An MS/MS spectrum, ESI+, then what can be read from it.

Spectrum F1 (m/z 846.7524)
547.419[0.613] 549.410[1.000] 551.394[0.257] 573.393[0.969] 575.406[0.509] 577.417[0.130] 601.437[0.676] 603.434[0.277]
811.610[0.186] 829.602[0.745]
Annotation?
Ion formula C53H100NO6+; adduct and structure open. This scan alone may not settle the call. Much of the strong signal is not assigned to this ion. Retention 27.3 min.

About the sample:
Sample origin: Homo sapiens
Instrument: LTQ Velos ETD
Sample: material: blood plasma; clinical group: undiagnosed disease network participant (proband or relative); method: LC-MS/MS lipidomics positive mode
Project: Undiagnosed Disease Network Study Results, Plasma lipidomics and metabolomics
